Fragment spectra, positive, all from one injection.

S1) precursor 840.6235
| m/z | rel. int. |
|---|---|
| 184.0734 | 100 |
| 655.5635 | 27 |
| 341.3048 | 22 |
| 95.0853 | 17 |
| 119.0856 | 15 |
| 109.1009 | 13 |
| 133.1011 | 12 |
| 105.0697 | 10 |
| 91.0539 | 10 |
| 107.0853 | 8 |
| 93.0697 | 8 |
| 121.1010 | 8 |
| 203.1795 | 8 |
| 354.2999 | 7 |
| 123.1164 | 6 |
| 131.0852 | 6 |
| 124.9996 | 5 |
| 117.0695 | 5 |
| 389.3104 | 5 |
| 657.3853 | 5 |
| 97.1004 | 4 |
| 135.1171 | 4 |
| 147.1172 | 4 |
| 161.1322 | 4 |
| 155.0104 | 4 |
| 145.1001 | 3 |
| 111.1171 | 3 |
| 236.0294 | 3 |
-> By mass alone: 133.1011 C10H13+, 131.0852 C10H11+, 123.1164 C9H15+, 121.1010 C9H13+, 119.0856 C9H11+, 109.1009 C8H13+, 107.0853 C8H11+, 105.0697 C8H9+, 95.0853 C7H11+, 93.0697 C7H9+, 91.0539 C7H7+. RT 3280 s.

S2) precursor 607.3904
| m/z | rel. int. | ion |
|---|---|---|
| 495.2659 | 100 | C30H40O4P+ |
| 439.2033 | 71 | C26H32O4P+ |
| 551.3291 | 22 | C34H48O4P+ loss of C4H8 |
| 383.1407 | 11 | C22H24O4P+ |
| 95.0854 | 4 | C7H11+ |
| 109.1012 | 3 |  |
| 97.1010 | 3 |  |
-> Ion C38H56O4P+, likely [M+H]+ of C38H55O4P; structure open. Confidence 0.87. RT 3284 s.
Ranked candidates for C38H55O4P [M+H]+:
  CC(C)(C)c1ccc(OP(=O)(Oc2ccc(C(C)(C)C)cc2C(C)(C)C)Oc2ccc(C(C)(C)C)cc2C(C)(C)C)cc1 (in silico): 0.16
  (2-tert-butylphenyl) bis(2,4-ditert-butylphenyl) phosphate, CC(C)(C)c1ccc(OP(=O)(Oc2ccccc2C(C)(C)C)Oc2ccc(C(C)(C)C)cc2C(C)(C)C)c(C(C)(C)C)c1: 0.04
  other: 0.80

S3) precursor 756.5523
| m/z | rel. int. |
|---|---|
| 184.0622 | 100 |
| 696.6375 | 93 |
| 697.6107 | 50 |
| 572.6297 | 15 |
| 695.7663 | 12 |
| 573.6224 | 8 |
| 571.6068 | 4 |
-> Ion formula probably C42H79NO8P+. A better scan would help confirm this. Much of the strong signal is not assigned to this ion. RT 3287 s.

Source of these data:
Source: Homo sapiens
Mass spectrometer: LTQ Orbitrap Velos
Method: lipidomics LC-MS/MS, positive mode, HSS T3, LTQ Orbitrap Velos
Treatment: icMERS-CoV infection
Time: 0 h
Material: primary lung fibroblasts
Data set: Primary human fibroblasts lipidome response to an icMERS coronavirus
Tags: omics, lipidomics, MERS-CoV, CoronaMassKB
